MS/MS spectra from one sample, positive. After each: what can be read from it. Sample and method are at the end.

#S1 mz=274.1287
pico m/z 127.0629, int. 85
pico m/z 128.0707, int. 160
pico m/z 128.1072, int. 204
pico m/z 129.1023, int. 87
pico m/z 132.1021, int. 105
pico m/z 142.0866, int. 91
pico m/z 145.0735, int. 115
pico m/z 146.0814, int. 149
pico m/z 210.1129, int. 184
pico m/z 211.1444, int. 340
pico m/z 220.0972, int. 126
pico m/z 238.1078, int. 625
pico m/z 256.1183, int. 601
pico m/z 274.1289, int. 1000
C12H20NO6+; most likely C12H19NO6 as [M+H]+. No structure assigned. RT = 0.9 min

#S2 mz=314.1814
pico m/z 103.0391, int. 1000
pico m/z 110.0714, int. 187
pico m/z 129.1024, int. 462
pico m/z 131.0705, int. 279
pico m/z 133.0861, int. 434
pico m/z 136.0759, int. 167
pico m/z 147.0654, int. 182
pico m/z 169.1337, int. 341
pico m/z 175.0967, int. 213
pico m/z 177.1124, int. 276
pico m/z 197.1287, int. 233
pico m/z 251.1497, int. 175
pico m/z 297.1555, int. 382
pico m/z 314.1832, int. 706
C12H28NO8+; most likely C12H24O8 as [M+NH4]+. No structure assigned. A better scan would help confirm this. RT = 1.7 min

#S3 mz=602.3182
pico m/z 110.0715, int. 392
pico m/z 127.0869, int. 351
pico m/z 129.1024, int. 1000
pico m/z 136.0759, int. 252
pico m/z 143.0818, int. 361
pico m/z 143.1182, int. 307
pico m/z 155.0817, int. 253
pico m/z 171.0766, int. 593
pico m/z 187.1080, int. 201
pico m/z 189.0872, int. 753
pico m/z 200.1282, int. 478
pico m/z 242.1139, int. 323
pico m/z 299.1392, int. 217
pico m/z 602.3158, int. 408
By mass alone: 171.0766 C7H11N2O3+, 143.0818 C6H11N2O2+, 110.0715 C5H8N3+. Often a marker: 110.0715 (histidine immonium); isomers are possible. RT = 1.9 min

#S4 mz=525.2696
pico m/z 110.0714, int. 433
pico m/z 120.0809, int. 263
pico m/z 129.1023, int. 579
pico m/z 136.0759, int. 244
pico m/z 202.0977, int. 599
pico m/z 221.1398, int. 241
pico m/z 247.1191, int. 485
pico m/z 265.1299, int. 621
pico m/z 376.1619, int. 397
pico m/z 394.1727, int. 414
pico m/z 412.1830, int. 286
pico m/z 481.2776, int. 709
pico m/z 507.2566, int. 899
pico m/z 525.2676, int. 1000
By mass alone: 136.0759 C8H10NO+, 110.0714 C5H8N3+. Often a marker: 136.0759 (tyrosine immonium), 110.0714 (histidine immonium); isomers are possible. RT = 2.0 min

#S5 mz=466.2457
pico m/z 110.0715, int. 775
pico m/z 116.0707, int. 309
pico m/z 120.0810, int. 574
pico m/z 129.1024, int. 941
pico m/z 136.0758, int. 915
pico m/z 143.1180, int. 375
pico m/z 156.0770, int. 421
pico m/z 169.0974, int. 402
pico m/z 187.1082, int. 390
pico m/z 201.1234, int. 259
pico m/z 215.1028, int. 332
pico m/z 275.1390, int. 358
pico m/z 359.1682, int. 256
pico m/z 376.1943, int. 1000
By mass alone: 156.0770 C6H10N3O2+, 136.0758 C8H10NO+, 110.0715 C5H8N3+. Often a marker: 136.0758 (tyrosine immonium), 110.0715 (histidine immonium); isomers are possible. RT = 2.1 min

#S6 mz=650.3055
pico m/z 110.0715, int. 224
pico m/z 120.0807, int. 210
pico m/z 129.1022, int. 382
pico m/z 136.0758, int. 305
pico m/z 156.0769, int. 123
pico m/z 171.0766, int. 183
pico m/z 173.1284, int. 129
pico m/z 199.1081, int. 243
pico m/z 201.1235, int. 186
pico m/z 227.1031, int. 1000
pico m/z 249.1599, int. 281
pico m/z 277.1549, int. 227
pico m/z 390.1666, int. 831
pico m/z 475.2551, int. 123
By mass alone: 171.0766 C7H11N2O3+, 136.0758 C8H10NO+, 110.0715 C5H8N3+. Often a marker: 136.0758 (tyrosine immonium), 110.0715 (histidine immonium); isomers are possible. RT = 2.3 min

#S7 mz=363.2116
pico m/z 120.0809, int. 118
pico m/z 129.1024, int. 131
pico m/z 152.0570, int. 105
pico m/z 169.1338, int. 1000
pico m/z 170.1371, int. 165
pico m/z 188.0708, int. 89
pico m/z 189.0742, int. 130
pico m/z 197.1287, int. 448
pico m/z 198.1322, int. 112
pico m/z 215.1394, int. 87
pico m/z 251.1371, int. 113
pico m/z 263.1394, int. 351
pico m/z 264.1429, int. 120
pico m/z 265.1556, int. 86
By mass alone: 169.1338 C9H17N2O+. RT = 2.5 min

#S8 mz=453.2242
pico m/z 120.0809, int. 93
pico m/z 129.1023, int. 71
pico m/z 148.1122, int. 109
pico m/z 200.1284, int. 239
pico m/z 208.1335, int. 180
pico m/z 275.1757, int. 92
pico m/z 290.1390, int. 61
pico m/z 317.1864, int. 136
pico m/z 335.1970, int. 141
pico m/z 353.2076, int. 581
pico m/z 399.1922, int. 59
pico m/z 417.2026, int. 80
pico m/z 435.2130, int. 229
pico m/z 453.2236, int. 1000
C22H33N2O8+; most likely C22H32N2O8 as [M+H]+. No structure assigned. RT = 2.7 min

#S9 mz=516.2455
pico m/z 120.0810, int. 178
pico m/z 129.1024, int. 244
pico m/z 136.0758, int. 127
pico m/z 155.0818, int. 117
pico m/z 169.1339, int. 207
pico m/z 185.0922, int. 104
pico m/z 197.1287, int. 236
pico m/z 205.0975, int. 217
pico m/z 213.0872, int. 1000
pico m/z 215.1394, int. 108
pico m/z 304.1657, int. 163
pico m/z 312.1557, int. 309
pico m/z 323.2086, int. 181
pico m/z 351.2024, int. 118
C25H34N5O7+; most likely C25H33N5O7 as [M+H]+. No structure assigned. RT = 2.8 min

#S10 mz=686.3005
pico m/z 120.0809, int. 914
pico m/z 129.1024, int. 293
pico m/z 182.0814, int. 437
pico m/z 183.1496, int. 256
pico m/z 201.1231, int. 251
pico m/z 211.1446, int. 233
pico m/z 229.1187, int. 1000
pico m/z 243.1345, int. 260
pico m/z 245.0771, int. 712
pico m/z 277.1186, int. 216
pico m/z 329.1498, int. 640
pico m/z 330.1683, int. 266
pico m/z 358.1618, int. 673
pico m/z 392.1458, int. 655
No confident match or formula. RT = 2.9 min

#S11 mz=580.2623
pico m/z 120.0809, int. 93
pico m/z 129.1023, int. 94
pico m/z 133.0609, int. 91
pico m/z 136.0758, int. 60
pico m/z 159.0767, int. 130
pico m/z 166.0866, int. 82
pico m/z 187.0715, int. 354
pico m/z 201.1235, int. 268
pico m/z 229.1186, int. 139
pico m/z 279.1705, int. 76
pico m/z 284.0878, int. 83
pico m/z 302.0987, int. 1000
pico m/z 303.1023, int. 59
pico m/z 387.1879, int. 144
Candidate ion formulas, none certain: C26H38N5O10+ (score 0.10, explains 100%). By mass alone: 166.0866 C9H12NO2+, 159.0767 C6H11N2O3+, 136.0758 C8H10NO+. RT = 3.1 min

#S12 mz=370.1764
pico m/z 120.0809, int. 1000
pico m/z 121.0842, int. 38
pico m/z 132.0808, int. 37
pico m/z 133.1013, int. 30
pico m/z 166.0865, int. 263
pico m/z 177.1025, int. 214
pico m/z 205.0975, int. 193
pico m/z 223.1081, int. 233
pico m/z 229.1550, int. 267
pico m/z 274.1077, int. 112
[M+H]+ of C20H23N3O4; probably Phe-Gly-Phe, NC(Cc1ccccc1)C(=O)NCC(=O)NC(Cc1ccccc1)C(=O)O or a near isomer. RT = 3.1 min.
Possible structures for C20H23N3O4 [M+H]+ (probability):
  74% Phe-Gly-Phe, NC(Cc1ccccc1)C(=O)NCC(=O)NC(Cc1ccccc1)C(=O)O
  26% other

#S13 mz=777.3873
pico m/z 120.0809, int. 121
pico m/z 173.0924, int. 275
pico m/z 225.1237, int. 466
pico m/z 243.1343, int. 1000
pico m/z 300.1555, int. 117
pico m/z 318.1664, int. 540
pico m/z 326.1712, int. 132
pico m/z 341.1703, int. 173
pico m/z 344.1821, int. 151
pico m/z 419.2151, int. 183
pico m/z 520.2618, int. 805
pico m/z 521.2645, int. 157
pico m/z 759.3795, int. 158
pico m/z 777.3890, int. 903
By mass alone: 173.0924 C7H13N2O3+. RT = 3.2 min

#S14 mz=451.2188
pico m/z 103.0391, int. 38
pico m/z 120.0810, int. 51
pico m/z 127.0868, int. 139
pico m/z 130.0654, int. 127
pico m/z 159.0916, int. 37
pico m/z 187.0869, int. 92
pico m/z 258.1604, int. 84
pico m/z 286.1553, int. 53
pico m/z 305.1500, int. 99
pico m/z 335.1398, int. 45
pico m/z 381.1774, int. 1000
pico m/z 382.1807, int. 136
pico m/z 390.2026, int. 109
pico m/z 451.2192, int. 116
Candidate ion formulas, none certain: C21H31N4O7+ (score 0.12, explains 93%). By mass alone: 130.0654 C9H8N+, 127.0868 C6H11N2O+. RT = 3.7 min

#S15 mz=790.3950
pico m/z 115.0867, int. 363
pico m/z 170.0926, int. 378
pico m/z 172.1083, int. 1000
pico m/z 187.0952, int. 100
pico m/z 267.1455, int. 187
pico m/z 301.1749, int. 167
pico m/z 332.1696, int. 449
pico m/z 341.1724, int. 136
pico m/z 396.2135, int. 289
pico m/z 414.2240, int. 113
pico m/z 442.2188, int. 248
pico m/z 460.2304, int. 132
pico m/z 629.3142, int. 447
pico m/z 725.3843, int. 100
By mass alone: 172.1083 C7H14N3O2+, 170.0926 C7H12N3O2+, 115.0867 C5H11N2O+. RT = 3.8 min

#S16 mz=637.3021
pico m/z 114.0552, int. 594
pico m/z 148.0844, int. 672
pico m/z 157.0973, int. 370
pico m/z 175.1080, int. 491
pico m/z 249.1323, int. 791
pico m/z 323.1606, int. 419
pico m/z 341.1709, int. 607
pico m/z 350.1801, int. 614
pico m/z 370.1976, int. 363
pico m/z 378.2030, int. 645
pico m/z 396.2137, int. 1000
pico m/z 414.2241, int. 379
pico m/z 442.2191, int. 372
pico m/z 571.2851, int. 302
By mass alone: 157.0973 C7H13N2O2+, 114.0552 C5H8NO2+. RT = 3.8 min

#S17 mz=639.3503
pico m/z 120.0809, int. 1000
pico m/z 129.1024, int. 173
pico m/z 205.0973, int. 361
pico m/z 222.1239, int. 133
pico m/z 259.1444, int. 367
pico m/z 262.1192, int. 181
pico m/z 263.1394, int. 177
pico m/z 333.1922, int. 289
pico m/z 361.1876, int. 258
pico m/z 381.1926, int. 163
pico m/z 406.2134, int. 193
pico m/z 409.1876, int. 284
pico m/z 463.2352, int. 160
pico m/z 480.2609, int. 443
Unknown. RT = 4.2 min

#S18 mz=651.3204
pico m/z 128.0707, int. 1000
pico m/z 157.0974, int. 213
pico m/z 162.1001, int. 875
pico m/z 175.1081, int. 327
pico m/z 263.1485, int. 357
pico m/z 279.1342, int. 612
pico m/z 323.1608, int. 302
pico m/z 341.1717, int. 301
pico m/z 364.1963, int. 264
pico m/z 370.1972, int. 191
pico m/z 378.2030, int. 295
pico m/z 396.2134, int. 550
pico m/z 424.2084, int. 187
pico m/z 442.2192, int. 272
By mass alone: 157.0974 C7H13N2O2+, 128.0707 C6H10NO2+. RT = 4.2 min

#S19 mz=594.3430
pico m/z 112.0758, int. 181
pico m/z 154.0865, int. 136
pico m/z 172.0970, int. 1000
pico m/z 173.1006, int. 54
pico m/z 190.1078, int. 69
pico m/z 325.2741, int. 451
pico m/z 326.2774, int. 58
Candidate ion formulas, none certain: C35H48NO7+ (score 0.80, explains 84%). By mass alone: 172.0970 C8H14NO3+, 154.0865 C8H12NO2+, 112.0758 C6H10NO+. RT = 7.3 min

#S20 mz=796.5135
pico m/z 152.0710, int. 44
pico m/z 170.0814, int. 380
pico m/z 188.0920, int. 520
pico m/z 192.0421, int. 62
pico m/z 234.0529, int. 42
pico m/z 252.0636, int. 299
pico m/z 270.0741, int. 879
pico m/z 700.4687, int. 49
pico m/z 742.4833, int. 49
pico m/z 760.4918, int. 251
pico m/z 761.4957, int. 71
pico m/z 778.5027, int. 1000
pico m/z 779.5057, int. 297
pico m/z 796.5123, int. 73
Neutral losses: H2O to 778.5027, 2 H2O to 760.4918. By mass alone: 170.0814 C8H12NO3+. RT = 8.2 min

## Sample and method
Organism: Paraburkholderia sp. GV072
Acquired on: Q Exactive
Study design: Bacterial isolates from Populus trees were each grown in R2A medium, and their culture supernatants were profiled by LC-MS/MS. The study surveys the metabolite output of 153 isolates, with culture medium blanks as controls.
Material: culture supernatant
Extract: methanol-water (1:1)
Medium: R2A
Strain: Paraburkholderia sp. GV072
Method: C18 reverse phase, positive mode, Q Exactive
Dataset: Populus trees 153 microbial isolates
Tags: Populus tree, Plant-microbiome
